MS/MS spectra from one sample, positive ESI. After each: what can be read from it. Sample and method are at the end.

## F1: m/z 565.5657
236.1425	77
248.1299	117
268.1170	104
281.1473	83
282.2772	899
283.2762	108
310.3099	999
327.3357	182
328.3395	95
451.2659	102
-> Ion formula probably C36H73N2O2+. (p = 0.58). tR 597 s.
Peak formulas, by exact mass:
  327.3357 = C20H43N2O+
  310.3099 = C20H40NO+
  283.2762 = C17H35N2O+
  282.2772 = C18H36NO+
Chance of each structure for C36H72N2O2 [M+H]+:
  N-[2-(hexadecanoylamino)ethyl]octadecanamide, CCCCCCCCCCCCCCCCCC(=O)NCCNC(=O)CCCCCCCCCCCCCCC (18%)
  N-[4-(hexadecanoylamino)butyl]hexadecanamide, CCCCCCCCCCCCCCCC(=O)NCCCCNC(=O)CCCCCCCCCCCCCCC (14%)
  other (68%)

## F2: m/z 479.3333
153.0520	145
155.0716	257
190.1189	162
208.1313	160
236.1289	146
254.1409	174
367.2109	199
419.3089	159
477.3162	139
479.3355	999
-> Mass differences fit C2H4O2 to 419.3089. tR 585 s.

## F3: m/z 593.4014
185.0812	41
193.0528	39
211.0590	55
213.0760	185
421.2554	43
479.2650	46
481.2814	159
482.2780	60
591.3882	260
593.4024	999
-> The ion is C32H58NaO8+. tR 608 s.

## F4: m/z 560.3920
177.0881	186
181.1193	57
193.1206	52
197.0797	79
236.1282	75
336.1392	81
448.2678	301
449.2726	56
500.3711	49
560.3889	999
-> Ion C31H55NNaO6+, likely [M+Na]+ of C31H55NO6; structure open. A better scan would help confirm this. (p = 0.70). tR 577 s.
Peak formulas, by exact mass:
  560.3889 = C31H55NNaO6+ precursor
  448.2678 = C23H39NNaO6+ (loss of C8H16)
  336.1392 = C15H23NNaO6+
  236.1282 = C13H18NO3+
  181.1193 = C9H18NaO2+
  177.0881 = C9H14NaO2+

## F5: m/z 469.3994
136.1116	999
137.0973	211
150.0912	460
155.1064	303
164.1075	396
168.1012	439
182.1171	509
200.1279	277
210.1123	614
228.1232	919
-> Tentative formulas, best first: C27H53N2O4+ (77% of fragment height). Top candidate: [M+H]+ of C27H52N2O4. If C27H53N2O4+: fragment formulas: 228.1232 C11H18NO4+, 210.1123 C11H16NO3+, 200.1279 C10H18NO3+, 182.1171 C10H16NO2+, 168.1012 C9H14NO2+, 164.1075 C10H14NO+, 155.1064 C9H15O2+, 150.0912 C9H12NO+, 136.1116 C9H14N+. tR 587 s.

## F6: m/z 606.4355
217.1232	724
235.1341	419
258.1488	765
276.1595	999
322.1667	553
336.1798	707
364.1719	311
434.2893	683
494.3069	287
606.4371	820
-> Tentative formulas, best first: C35H60NO7+ (87% of fragment height). If C35H60NO7+: fragment formulas: 494.3069 C27H44NO7+, 434.2893 C25H40NO5+, 364.1719 C19H26NO6+, 336.1798 C18H26NO5+, 322.1667 C17H24NO5+, 276.1595 C16H22NO3+, 258.1488 C16H20NO2+, 235.1341 C14H19O3+, 217.1232 C14H17O2+. tR 595 s.

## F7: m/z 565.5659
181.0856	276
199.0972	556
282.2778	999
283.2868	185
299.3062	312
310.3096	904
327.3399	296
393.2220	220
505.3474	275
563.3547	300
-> Ion formula probably C36H73N2O2+. tR 580 s.

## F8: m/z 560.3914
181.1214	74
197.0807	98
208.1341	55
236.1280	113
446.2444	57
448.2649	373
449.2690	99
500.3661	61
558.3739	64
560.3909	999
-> Ion formula probably C31H55NNaO6+. A better scan would help confirm this. (p = 0.69). tR 578 s.
Peak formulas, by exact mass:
  560.3909 = C31H55NNaO6+ precursor
  500.3661 = C29H51NNaO4+ (loss of C2H4O2)
  448.2649 = C23H39NNaO6+ (loss of C8H16)
  236.1280 = C13H18NO3+
  208.1341 = C12H18NO2+
  197.0807 = C10H13O4+
  181.1214 = C11H17O2+

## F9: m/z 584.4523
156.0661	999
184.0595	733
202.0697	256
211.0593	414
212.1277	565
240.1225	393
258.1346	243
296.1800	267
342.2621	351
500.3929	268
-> Ion C33H62NO7+, likely [M+H]+ of C33H61NO7; structure open. (p = 0.89). tR 603 s.
Peak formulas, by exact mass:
  500.3929 = C28H54NO6+ (loss of C5H8O)
  342.2621 = C19H36NO4+
  258.1346 = C12H20NO5+
  240.1225 = C12H18NO4+
  212.1277 = C11H18NO3+
  211.0593 = C10H11O5+
  202.0697 = C8H12NO5+
  184.0595 = C8H10NO4+
  156.0661 = C7H10NO3+

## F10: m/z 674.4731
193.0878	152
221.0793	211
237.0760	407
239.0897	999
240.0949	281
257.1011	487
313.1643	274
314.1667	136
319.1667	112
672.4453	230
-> Tentative formulas, best first: C36H69NO8P+ (84% of fragment height). tR 605 s.

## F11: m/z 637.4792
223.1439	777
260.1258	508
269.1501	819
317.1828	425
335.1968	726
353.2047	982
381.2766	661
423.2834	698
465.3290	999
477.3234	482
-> Ion C36H65N2O7+, likely [M+H]+ of C36H64N2O7; structure open. Another ion of the same compound would help confirm this. (p = 0.74). tR 588 s.
Peak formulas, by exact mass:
  477.3234 = C28H45O6+ (loss of C8H20N2O)
  465.3290 = C26H45N2O5+ (loss of C10H20O2)
  423.2834 = C23H39N2O5+
  381.2766 = C21H37N2O4+
  353.2047 = C18H29N2O5+
  269.1501 = C13H21N2O4+
  260.1258 = C15H18NO3+
  223.1439 = C12H19N2O2+

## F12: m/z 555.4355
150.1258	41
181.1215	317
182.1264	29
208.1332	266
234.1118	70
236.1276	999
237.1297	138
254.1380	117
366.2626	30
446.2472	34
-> Ion formula probably C31H59N2O6+. Another ion of the same compound would help confirm this. (p = 0.61). tR 578 s.
Peak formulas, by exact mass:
  254.1380 = C13H20NO4+
  236.1276 = C13H18NO3+
  234.1118 = C13H16NO3+
  208.1332 = C12H18NO2+
  181.1215 = C11H17O2+

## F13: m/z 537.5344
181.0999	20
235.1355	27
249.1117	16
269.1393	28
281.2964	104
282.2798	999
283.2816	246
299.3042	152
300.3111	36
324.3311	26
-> Tentatively N-[2-(hexadecanoylamino)ethyl]hexadecanamide, CCCCCCCCCCCCCCCC(=O)NCCNC(=O)CCCCCCCCCCCCCCC or a related isomer (C34H68N2O2, [M+H]+). (p = 0.68). tR 602 s.
Peak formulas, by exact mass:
  299.3042 = C18H39N2O+
  282.2798 = C18H36NO+
  281.2964 = C18H37N2+
Chance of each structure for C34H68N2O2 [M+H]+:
  N-[2-(hexadecanoylamino)ethyl]hexadecanamide, CCCCCCCCCCCCCCCC(=O)NCCNC(=O)CCCCCCCCCCCCCCC (68%)
  other (32%)

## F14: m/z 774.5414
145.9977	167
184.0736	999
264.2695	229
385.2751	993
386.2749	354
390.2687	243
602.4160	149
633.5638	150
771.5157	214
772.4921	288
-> Ion formula probably C45H77NO7P+. (p = 0.75). tR 596 s.
Peak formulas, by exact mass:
  633.5638 = C44H73O2+ (loss of CH4NO5P)
  602.4160 = C32H61NO7P+ (loss of C13H16)
  264.2695 = C18H34N+

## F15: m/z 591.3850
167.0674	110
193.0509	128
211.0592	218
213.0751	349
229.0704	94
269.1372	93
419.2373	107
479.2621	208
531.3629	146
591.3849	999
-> Ion formula probably C32H56NaO8+. Another ion of the same compound would help confirm this. (p = 0.60). tR 606 s.
Peak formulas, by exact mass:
  591.3849 = C32H56NaO8+ precursor
  531.3629 = C30H52NaO6+ (loss of C2H4O2)
  479.2621 = C24H40NaO8+ (loss of C8H16)
  419.2373 = C22H36NaO6+ (loss of C10H20O2)
  229.0704 = C10H13O6+
  213.0751 = C10H13O5+
  211.0592 = C10H11O5+
  167.0674 = C7H12NaO3+

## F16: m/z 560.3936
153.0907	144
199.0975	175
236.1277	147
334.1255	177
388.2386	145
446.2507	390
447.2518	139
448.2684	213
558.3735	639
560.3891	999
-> Ion formula probably C31H55NNaO6+. A better scan would help confirm this. (p = 0.81). tR 581 s.
Peak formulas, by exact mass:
  560.3891 = C31H55NNaO6+ precursor
  448.2684 = C23H39NNaO6+ (loss of C8H16)
  446.2507 = C23H37NNaO6+ (loss of C8H18)
  334.1255 = C15H21NNaO6+
  236.1277 = C13H18NO3+
  199.0975 = C10H15O4+
  153.0907 = C9H13O2+

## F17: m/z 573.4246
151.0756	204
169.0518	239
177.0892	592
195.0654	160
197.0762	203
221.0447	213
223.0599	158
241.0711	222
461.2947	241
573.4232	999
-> Ion formula probably C32H58N2NaO5+. Another ion of the same compound would help confirm this. (p = 0.72). tR 598 s.
Peak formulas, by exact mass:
  573.4232 = C32H58N2NaO5+ precursor
  461.2947 = C24H42N2NaO5+ (loss of C8H16)
  223.0599 = C11H11O5+
  221.0447 = C11H9O5+
  197.0762 = C8H14NaO4+
  195.0654 = C10H11O4+
  151.0756 = C9H11O2+

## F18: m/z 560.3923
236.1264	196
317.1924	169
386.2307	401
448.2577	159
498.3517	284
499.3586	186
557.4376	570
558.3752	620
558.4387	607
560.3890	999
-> Ion formula probably C31H55NNaO6+. A better scan would help confirm this. tR 594 s.

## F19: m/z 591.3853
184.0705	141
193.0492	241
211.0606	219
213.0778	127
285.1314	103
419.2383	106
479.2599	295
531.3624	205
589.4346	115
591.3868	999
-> Mass differences fit C2H4O2 to 531.3624. tR 605 s.

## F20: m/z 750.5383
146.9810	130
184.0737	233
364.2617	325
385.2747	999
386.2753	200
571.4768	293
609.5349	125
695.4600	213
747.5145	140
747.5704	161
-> The ion is C43H77NO7P+. A better scan would help confirm this. (p = 0.92). tR 605 s.
Peak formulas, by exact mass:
  609.5349 = C38H74O3P+ (loss of C5H3NO4)
  385.2747 = C25H37O3+

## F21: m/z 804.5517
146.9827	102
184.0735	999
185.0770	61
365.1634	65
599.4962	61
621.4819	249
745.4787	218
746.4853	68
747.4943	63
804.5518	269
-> Probably PC 38:7, C46H78NO8P, as [M+H]+. (p = 0.90). tR 601 s.
Peak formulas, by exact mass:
  804.5518 = C46H79NO8P+ precursor
  747.4943 = C43H72O8P+ (loss of C3H7N)
  745.4787 = C43H70O8P+ (loss of C3H9N)
  146.9827 = C4H4O4P+

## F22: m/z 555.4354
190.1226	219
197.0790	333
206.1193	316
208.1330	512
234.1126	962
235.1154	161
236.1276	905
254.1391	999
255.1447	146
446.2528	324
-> Ion formula probably C31H59N2O6+. Another ion of the same compound would help confirm this. (p = 0.52). tR 581 s.
Peak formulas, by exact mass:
  254.1391 = C13H20NO4+
  236.1276 = C13H18NO3+
  234.1126 = C13H16NO3+
  208.1330 = C12H18NO2+
  197.0790 = C10H13O4+
  190.1226 = C12H16NO+

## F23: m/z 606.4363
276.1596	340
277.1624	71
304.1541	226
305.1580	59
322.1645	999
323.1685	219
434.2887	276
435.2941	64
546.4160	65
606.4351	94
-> Ion formula probably C33H61NNaO7+. Another ion of the same compound would help confirm this. (p = 0.64). tR 607 s.
Peak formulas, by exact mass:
  606.4351 = C33H61NNaO7+ precursor
  434.2887 = C23H41NNaO5+ (loss of C10H20O2)
  304.1541 = C17H22NO4+
  276.1596 = C16H22NO3+

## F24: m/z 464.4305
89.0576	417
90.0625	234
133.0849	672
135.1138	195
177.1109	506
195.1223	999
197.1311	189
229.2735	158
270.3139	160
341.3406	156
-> Ion C26H58NO5+, likely [M+NH4]+ of C26H54O5; structure open. (p = 0.78). tR 607 s.
Peak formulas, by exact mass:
  270.3139 = C18H40N+ (loss of C8H18O5)
  195.1223 = C8H19O5+
Chance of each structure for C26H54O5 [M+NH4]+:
  2-[2-[2-(2-octadecoxyethoxy)ethoxy]ethoxy]ethanol, CCCCCCCCCCCCCCCCCCOCCOCCOCCOCCO (46%)
  1-[2-[2-[2-(2-hexoxyethoxy)ethoxy]ethoxy]ethoxy]dodecane, CCCCCCCCCCCCOCCOCCOCCOCCOCCCCCC (6%)
  other (48%)

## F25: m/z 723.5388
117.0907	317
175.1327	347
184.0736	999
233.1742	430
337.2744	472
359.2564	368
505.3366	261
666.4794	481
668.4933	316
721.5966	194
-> Ion formula probably C39H77N2NaO6P+. The call may need more than this one scan. (p = 0.64). tR 571 s.
Peak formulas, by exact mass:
  666.4794 = C36H70NNaO6P+ (loss of C3H7N)
  175.1327 = C9H19O3+
  117.0907 = C6H13O2+

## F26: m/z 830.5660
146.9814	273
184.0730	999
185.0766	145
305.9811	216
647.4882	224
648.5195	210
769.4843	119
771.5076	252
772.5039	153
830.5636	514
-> Ion formula probably C48H81NO8P+. (p = 0.75). tR 580 s.
Peak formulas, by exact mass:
  830.5636 = C48H81NO8P+ precursor
  184.0730 = C5H15NO4P+

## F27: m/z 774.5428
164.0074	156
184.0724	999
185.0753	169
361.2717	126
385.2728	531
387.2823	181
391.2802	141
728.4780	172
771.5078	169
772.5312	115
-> Ion formula probably C45H77NO7P+. tR 581 s.
Peak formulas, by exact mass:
  391.2802 = C24H39O4+
  361.2717 = C23H37O3+
  184.0724 = C5H15NO4P+

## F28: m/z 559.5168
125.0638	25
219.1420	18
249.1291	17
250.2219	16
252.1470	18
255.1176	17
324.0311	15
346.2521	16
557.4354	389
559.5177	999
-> The ion is C34H68N2NaO2+. Another ion of the same compound would help confirm this. tR 605 s.

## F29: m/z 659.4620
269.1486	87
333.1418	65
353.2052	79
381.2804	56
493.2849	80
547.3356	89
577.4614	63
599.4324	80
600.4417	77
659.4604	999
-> Ion C36H64N2NaO7+, likely [M+Na]+ of C36H64N2O7; structure open. A better scan would help confirm this. (p = 0.78). tR 585 s.
Peak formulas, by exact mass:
  659.4604 = C36H64N2NaO7+ precursor
  599.4324 = C34H60N2NaO5+ (loss of C2H4O2)
  547.3356 = C28H48N2NaO7+ (loss of C8H16)
  381.2804 = C19H41O7+

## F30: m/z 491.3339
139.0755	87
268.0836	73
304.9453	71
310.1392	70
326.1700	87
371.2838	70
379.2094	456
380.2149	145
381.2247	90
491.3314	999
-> Not annotated. tR 599 s.

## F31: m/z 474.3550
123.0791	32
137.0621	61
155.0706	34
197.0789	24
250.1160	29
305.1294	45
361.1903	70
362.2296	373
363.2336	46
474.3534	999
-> Ion formula probably C29H48NO4+. A better scan would help confirm this. (p = 0.84). tR 587 s.
Peak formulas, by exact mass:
  474.3534 = C29H48NO4+ precursor
  362.2296 = C21H32NO4+ (loss of C8H16)
  197.0789 = C10H13O4+
  155.0706 = C8H11O3+
  123.0791 = C8H11O+

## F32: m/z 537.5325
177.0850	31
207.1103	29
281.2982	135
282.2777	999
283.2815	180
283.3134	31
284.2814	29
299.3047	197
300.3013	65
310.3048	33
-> Tentatively N-[2-(hexadecanoylamino)ethyl]hexadecanamide, CCCCCCCCCCCCCCCC(=O)NCCNC(=O)CCCCCCCCCCCCCCC or a related isomer (C34H68N2O2, [M+H]+). A better scan would help confirm this. (p = 0.70). tR 603 s.
Peak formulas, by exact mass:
  299.3047 = C18H39N2O+
  282.2777 = C18H36NO+
Chance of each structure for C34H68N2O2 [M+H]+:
  N-[2-(hexadecanoylamino)ethyl]hexadecanamide, CCCCCCCCCCCCCCCC(=O)NCCNC(=O)CCCCCCCCCCCCCCC (70%)
  other (30%)

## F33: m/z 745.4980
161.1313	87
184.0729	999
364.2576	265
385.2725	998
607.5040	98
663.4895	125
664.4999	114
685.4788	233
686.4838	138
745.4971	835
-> Mass differences fit C2H4O2 to 685.4788. Tentative formulas, best first: C38H75NaO10P+ (83% of fragment height). tR 577 s.

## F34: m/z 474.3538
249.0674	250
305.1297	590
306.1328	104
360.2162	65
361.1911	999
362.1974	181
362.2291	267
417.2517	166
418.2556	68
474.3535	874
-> Ion formula probably C29H48NO4+. A better scan would help confirm this. Much of the strong signal is not assigned to this ion. tR 589 s.

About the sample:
Organism: Homo sapiens
Acquired on: maXis
Extract: ethyl acetate and methanol
Material: sputum
Method: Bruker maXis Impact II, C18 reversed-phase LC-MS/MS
Clinical group: cystic fibrosis
Dataset: Longitudinal CF Sputum Samples
Repository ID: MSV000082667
